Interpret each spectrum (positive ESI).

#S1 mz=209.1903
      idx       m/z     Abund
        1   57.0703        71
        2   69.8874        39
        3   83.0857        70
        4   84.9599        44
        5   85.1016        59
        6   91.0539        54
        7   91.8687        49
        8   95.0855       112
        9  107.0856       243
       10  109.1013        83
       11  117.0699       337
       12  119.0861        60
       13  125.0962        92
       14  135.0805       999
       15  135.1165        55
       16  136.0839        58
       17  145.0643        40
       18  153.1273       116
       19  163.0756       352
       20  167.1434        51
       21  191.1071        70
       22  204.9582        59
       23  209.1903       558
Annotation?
Tentative composition C14H25O+. Much of the strong signal is not assigned to this ion. Retention 5.3 min.

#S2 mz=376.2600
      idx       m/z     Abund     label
        1   55.0549        25   C4H7+
        2   57.0704       116 C4H9+ from *C(C)(C)C
        3   57.0829        27
        4   64.9781        24
        5   72.0866        26
        6   91.8654        54
        7  140.1088        26
        8  209.1284        43 C11H17N2O2+
        9  275.1742        47
       10  292.2012        67 C16H26N3O2+ from *Nc1cc(NC(=O)C(C)(C)C)cc(NC(=O)C(C)(C)C)c1
       11  293.1868       119 C16H25N2O3+ (C5H9N lost)
       12  302.1868       119 C17H24N3O2+ (C4H10O lost)
       13  376.2601       999 C21H34N3O3+ (precursor)
Annotation?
Likely CC(C)(C)C(=O)Nc1cc(NC(=O)C(C)(C)C)cc(NC(=O)C(C)(C)C)c1 (C21H33N3O3, [M+H]+). (p = 0.71). Retention 5.3 min.
Structure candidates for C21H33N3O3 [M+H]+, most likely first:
  CC(C)(C)C(=O)Nc1cc(NC(=O)C(C)(C)C)cc(NC(=O)C(C)(C)C)c1: 71%
  none of these: 29%

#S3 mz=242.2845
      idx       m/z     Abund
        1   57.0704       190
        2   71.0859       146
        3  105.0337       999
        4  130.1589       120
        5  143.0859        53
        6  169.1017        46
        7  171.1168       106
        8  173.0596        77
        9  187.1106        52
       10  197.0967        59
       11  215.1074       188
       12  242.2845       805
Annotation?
The ion is C16H36N+. Much of the strong signal is not assigned to this ion. Retention 5.4 min.

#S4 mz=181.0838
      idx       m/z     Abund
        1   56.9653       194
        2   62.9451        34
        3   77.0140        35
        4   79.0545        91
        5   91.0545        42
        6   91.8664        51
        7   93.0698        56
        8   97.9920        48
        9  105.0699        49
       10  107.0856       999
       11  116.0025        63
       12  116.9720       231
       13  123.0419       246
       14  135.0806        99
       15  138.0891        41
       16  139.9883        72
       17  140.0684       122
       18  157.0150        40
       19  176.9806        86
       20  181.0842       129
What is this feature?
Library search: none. Formula: undetermined. Retention 5.4 min.

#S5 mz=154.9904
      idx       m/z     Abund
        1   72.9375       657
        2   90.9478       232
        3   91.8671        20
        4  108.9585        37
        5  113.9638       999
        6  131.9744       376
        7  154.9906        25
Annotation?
Likely inorganic or metal-containing ion. (p = 0.80). Retention 5.4 min.

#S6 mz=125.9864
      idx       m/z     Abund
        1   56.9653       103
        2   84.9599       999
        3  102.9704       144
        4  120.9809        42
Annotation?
Probably not a sample metabolite as such: calcium adduct ion, CaC3H4NO2+. (p = 0.65). Retention 5.4 min.

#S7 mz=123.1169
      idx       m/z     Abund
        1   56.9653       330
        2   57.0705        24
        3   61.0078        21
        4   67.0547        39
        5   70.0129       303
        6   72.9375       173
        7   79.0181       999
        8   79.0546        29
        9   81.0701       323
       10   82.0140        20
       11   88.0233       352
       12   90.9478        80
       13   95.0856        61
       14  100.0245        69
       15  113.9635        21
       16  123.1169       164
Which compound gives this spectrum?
The ion is C9H15+. Much of the strong signal is not assigned to this ion. Retention 5.6 min.

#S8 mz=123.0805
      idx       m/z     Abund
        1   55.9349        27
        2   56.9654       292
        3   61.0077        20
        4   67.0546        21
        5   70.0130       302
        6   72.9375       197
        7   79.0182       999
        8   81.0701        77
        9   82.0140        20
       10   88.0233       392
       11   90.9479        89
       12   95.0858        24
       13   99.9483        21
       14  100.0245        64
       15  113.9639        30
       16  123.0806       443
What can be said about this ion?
C8H11O+; most likely C8H10O as [M+H]+. No structure assigned. Retention 5.6 min.

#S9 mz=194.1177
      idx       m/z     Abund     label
        1   58.0657       212  C3H8N+
        2   64.9777        28
        3   84.9599        50
        4   95.0494        23
        5  107.0492        23
        6  135.0442       652 C8H7O2+ (C3H9N lost)
        7  136.0476        21
        8  148.9770        14
        9  167.0702        29
       10  189.0444        15
       11  194.1177       999 C11H16NO2+ (precursor)
Best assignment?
[M]+ of C11H16NO2; best candidate, uncertain: (4-carboxyphenyl)methyl-trimethylazanium, C[N+](C)(C)Cc1ccc(C(=O)O)cc1. (p = 0.57). Retention 5.8 min.
Structure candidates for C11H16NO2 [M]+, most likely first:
  (4-carboxyphenyl)methyl-trimethylazanium, C[N+](C)(C)Cc1ccc(C(=O)O)cc1: 57%
  (3-carboxyphenyl)methyl-trimethylazanium, C[N+](C)(C)Cc1cccc(C(=O)O)c1: 6%
  none of these: 37%

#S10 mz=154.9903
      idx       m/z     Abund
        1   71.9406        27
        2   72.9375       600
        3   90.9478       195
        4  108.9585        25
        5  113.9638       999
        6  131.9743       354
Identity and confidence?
Likely inorganic or metal-containing ion. (p = 0.80). Retention 5.9 min.

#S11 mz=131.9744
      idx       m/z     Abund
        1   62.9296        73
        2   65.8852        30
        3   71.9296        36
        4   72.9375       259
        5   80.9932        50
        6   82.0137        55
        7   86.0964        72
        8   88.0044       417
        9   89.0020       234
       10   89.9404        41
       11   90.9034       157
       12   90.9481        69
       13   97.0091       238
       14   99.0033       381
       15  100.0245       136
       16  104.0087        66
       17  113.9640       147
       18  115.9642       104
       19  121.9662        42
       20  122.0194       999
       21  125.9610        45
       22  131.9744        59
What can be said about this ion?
Likely inorganic or metal-containing ion. (p = 0.80). Retention 6.0 min.

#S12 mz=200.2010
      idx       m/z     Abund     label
        1   57.0705        73   C4H9+
        2   64.9779       109
        3   67.0879        30
        4   76.9259        39
        5   88.0760       141 C4H10NO+
        6  102.0915        55 C5H12NO+ (C7H14 lost)
        7  116.1072        40 C6H14NO+ (C6H12 lost)
        8  200.2010       999 C12H26NO+ (precursor)
Annotation?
Likely Dodecanamide, CCCCCCCCCCCC(N)=O or a close isomer (C12H25NO, [M+H]+). (p = 0.78). Retention 6.0 min.
Structure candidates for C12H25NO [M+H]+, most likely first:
  Dodecanamide, CCCCCCCCCCCC(N)=O: 78%
  none of these: 22%

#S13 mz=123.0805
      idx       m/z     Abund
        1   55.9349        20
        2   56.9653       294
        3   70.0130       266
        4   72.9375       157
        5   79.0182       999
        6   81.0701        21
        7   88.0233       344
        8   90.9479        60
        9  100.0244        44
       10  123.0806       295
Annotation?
C8H11O+; most likely C8H10O as [M+H]+. No structure assigned. Retention 6.2 min.

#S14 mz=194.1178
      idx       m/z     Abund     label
        1   58.0656       197  C3H8N+
        2   64.9778        14
        3   84.9600        49
        4  107.0490        22
        5  111.9682        19
        6  112.9662        13
        7  135.0441       618 C8H7O2+ (C3H9N lost)
        8  136.0475        28
        9  194.1177       999 C11H16NO2+ (precursor)
Best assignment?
[M]+ of C11H16NO2; best candidate, uncertain: (4-carboxyphenyl)methyl-trimethylazanium, C[N+](C)(C)Cc1ccc(C(=O)O)cc1. (p = 0.57). Retention 6.3 min.
Structure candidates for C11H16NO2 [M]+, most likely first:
  (4-carboxyphenyl)methyl-trimethylazanium, C[N+](C)(C)Cc1ccc(C(=O)O)cc1: 57%
  (3-carboxyphenyl)methyl-trimethylazanium, C[N+](C)(C)Cc1cccc(C(=O)O)c1: 6%
  none of these: 37%

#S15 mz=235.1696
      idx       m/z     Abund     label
        1   57.0704       213 C4H9+ from *C(C)(C)C
        2   77.8834        16
        3   79.9507        12
        4   81.1020        16
        5   84.9602        35
        6   87.9707        15
        7   97.0561        14
        8  179.1069       276 C11H15O2+ from *c1cc(C=O)cc(C(C)(C)C)c1O
        9  186.2251        14
       10  212.9465        16
       11  230.9570        20
       12  235.1695       999 C15H23O2+ (precursor)
Which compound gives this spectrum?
Likely 3,5-Ditert-butyl-4-hydroxybenzaldehyde, CC(C)(C)c1cc(C=O)cc(C(C)(C)C)c1O (C15H22O2, [M+H]+). (p = 0.75). Retention 6.3 min.
Structure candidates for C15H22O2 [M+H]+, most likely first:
  3,5-Ditert-butyl-4-hydroxybenzaldehyde, CC(C)(C)c1cc(C=O)cc(C(C)(C)C)c1O: 75%
  3,5-Di-tert-butylsalicylaldehyde, CC(C)(C)c1cc(C=O)c(O)c(C(C)(C)C)c1: 11%
  none of these: 14%

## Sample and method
Sample origin: Pseudomonas psychrophila
Acquired on: Q Exactive
Preparation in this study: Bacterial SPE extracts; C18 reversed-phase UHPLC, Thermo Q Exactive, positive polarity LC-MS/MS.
Method: C18 RP, positive, Q Exactive
Project: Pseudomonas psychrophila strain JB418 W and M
